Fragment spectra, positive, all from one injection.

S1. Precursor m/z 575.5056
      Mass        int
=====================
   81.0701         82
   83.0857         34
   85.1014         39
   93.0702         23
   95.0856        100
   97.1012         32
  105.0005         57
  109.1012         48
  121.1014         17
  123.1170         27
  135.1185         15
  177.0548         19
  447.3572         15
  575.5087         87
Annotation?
By mass alone: 123.1170 C9H15+, 121.1014 C9H13+, 109.1012 C8H13+, 97.1012 C7H13+, 95.0856 C7H11+, 93.0702 C7H9+, 85.1014 C6H13+, 83.0857 C6H11+, 81.0701 C6H9+. No confident formula. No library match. Eluted at 6.7 min.

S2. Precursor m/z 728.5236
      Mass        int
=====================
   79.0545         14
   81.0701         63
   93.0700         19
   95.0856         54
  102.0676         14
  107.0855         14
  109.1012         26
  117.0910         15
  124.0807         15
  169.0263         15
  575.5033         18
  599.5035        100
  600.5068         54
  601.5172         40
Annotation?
Best ion formula, uncertain: C40H75NO8P+. Eluted at 6.7 min.
Assigned peaks: m/z 79.0545 C6H7+; m/z 81.0701 C6H9+; m/z 93.0700 C7H9+; m/z 95.0856 C7H11+; m/z 107.0855 C8H11+; m/z 109.1012 C8H13+; m/z 117.0910 C6H13O2+; m/z 169.0263 C4H10O5P+; m/z 575.5033 C37H67O4+; m/z 599.5035 C39H67O4+; m/z 601.5172 C39H69O4+

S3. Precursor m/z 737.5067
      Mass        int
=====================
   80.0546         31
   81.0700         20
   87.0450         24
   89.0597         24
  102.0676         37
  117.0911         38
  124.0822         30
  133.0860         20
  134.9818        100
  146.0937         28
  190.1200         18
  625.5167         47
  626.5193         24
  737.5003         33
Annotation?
Best ion formula, uncertain: C40H75NaO8P+. This ion alone may not settle the call. Eluted at 6.8 min.
Assigned peaks: m/z 81.0700 C6H9+; m/z 87.0450 C4H7O2+; m/z 117.0911 C6H13O2+; m/z 134.9818 CH5NaO4P+

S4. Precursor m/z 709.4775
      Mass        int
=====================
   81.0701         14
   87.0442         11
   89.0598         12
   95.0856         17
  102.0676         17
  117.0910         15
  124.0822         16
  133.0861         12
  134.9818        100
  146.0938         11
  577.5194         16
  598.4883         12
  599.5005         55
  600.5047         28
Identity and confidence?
[M+Na]+ of C38H71O8P; a weak lead is CCCCCC=CCC=CCCCCCCCCCC(=O)OC(COC(=O)CCCCCCCCCCCCC)COP(=O)(O)OC or something close to it. Likely class: Glycerophospholipids. Eluted at 6.8 min.
Assigned peaks: m/z 81.0701 C6H9+; m/z 87.0442 C4H7O2+; m/z 95.0856 C7H11+; m/z 117.0910 C6H13O2+; m/z 134.9818 CH5NaO4P+; m/z 599.5005 C37H68NaO4+
Chance of each structure for C38H71O8P [M+Na]+: CCCCCC=CCC=CCCCCCCCC(=O)OC(COC(=O)CCCCCCCCCCCCCCC)COP(=O)(O)OC: 21%; CCCC=CCC=CCCCCCCCC(=O)OC(COC(=O)CCCCCCCCCCCCCCCCC)COP(=O)(O)OC: 4%; CCCCCC=CCC=CCCCCCCCCCC(=O)OC(COC(=O)CCCCCCCCCCCCC)COP(=O)(O)OC: 3%; CCCCCCC=CCC=CCCCCCCCC(=O)OC(COC(=O)CCCCCCCCCCCCCC)COP(=O)(O)OC: 3%; something else: 69%

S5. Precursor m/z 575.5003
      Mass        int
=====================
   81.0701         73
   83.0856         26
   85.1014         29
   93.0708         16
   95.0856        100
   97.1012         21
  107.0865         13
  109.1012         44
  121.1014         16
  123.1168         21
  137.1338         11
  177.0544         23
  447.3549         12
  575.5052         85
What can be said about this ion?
By mass alone: 123.1168 C9H15+, 121.1014 C9H13+, 109.1012 C8H13+, 97.1012 C7H13+, 95.0856 C7H11+, 85.1014 C6H13+, 83.0856 C6H11+, 81.0701 C6H9+. Ranked ion formulas (unconfirmed): C32H67N2O6+ 0.13. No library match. Eluted at 6.8 min.

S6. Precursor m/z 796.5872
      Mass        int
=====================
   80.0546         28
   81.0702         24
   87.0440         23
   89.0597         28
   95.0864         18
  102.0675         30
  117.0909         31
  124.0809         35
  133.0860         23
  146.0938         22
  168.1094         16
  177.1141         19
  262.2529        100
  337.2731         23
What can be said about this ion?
Best ion formula, uncertain: C45H83NO8P+. Likely class: Glycerophospholipids. Eluted at 6.8 min.
Assigned peaks: m/z 81.0702 C6H9+; m/z 87.0440 C4H7O2+; m/z 95.0864 C7H11+; m/z 117.0909 C6H13O2+; m/z 262.2529 C18H32N+; m/z 337.2731 C21H37O3+

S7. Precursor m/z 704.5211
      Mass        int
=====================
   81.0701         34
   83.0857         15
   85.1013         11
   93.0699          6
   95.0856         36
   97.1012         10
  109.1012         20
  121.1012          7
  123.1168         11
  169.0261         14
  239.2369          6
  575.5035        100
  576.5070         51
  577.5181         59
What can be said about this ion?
Likely formula C38H71O8P ([M+NH4]+, ion C38H75NO8P+). Likely class: Glycerophospholipids. Eluted at 6.9 min.
Assigned peaks: m/z 81.0701 C6H9+; m/z 83.0857 C6H11+; m/z 85.1013 C6H13+; m/z 93.0699 C7H9+; m/z 95.0856 C7H11+; m/z 97.1012 C7H13+; m/z 109.1012 C8H13+; m/z 121.1012 C9H13+; m/z 123.1168 C9H15+; m/z 169.0261 C4H10O5P+; m/z 239.2369 C16H31O+; m/z 575.5035 C37H67O4+; m/z 577.5181 C37H69O4+
Chance of each structure for C38H71O8P [M+NH4]+: CCCCCC=CCC=CCCCCCCCC(=O)OC(COC(=O)CCCCCCCCCCCCCCC)COP(=O)(O)OC: 30%; CCCCCC=CCC=CCCCCCCCC(=O)OCC(COP(=O)(O)OC)OC(=O)CCCCCCCCCCCCCCC (in silico): 4%; something else: 66%

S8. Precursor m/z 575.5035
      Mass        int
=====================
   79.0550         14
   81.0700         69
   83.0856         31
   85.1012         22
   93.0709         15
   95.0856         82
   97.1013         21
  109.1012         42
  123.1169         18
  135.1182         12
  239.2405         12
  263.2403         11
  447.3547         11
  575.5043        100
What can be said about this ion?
Best ion formula, uncertain: C37H67O4+. This spectrum alone may not be enough to confirm it. Eluted at 6.9 min.
Assigned peaks: m/z 79.0550 C6H7+; m/z 81.0700 C6H9+; m/z 83.0856 C6H11+; m/z 85.1012 C6H13+; m/z 93.0709 C7H9+; m/z 95.0856 C7H11+; m/z 97.1013 C7H13+; m/z 109.1012 C8H13+; m/z 123.1169 C9H15+; m/z 575.5043 C37H67O4+ (precursor)

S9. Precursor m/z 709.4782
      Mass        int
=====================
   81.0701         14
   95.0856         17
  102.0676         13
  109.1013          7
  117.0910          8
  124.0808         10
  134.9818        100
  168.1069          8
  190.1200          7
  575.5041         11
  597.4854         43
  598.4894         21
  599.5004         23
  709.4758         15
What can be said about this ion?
[M+Na]+ of C38H71O8P; a weak lead is CCCCCC=CCC=CCCCCCCCCCC(=O)OC(COC(=O)CCCCCCCCCCCCC)COP(=O)(O)OC or something close to it. Likely class: Glycerophospholipids. Eluted at 6.9 min.
Assigned peaks: m/z 81.0701 C6H9+; m/z 95.0856 C7H11+; m/z 109.1013 C8H13+; m/z 117.0910 C6H13O2+; m/z 134.9818 CH5NaO4P+; m/z 599.5004 C37H68NaO4+; m/z 709.4758 C38H71NaO8P+ (precursor)
Chance of each structure for C38H71O8P [M+Na]+: CCCCCC=CCC=CCCCCCCCC(=O)OC(COC(=O)CCCCCCCCCCCCCCC)COP(=O)(O)OC: 21%; CCCC=CCC=CCCCCCCCC(=O)OC(COC(=O)CCCCCCCCCCCCCCCCC)COP(=O)(O)OC: 4%; CCCCCC=CCC=CCCCCCCCCCC(=O)OC(COC(=O)CCCCCCCCCCCCC)COP(=O)(O)OC: 3%; CCCCCCC=CCC=CCCCCCCCC(=O)OC(COC(=O)CCCCCCCCCCCCCC)COP(=O)(O)OC: 3%; something else: 69%

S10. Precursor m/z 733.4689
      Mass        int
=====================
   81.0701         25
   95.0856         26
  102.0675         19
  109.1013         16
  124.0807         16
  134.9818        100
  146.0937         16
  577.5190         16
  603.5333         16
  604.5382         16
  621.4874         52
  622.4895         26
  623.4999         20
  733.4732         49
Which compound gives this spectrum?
By mass alone: 109.1013 C8H13+, 95.0856 C7H11+, 81.0701 C6H9+. No confident formula. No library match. Eluted at 6.9 min.

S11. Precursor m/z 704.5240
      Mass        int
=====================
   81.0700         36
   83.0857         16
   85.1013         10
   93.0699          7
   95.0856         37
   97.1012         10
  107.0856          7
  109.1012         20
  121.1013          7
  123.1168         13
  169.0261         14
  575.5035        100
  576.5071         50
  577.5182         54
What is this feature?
Likely formula C38H71O8P ([M+NH4]+, ion C38H75NO8P+). Likely class: Glycerophospholipids. Eluted at 7.0 min.
Assigned peaks: m/z 81.0700 C6H9+; m/z 83.0857 C6H11+; m/z 85.1013 C6H13+; m/z 93.0699 C7H9+; m/z 95.0856 C7H11+; m/z 97.1012 C7H13+; m/z 107.0856 C8H11+; m/z 109.1012 C8H13+; m/z 121.1013 C9H13+; m/z 123.1168 C9H15+; m/z 169.0261 C4H10O5P+; m/z 575.5035 C37H67O4+; m/z 577.5182 C37H69O4+
Chance of each structure for C38H71O8P [M+NH4]+: CCCCCC=CCC=CCCCCCCCC(=O)OC(COC(=O)CCCCCCCCCCCCCCC)COP(=O)(O)OC: 30%; CCCCCC=CCC=CCCCCCCCC(=O)OCC(COP(=O)(O)OC)OC(=O)CCCCCCCCCCCCCCC (in silico): 4%; something else: 66%

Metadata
Sample origin: Zea mays
Acquired on: Q-Exactive
Preparation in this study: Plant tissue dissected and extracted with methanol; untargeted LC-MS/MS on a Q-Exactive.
Sample: extract: methanol; material: corn plant tissue; treatment: untreated control
Title: Corn-Bacillus Interaction V
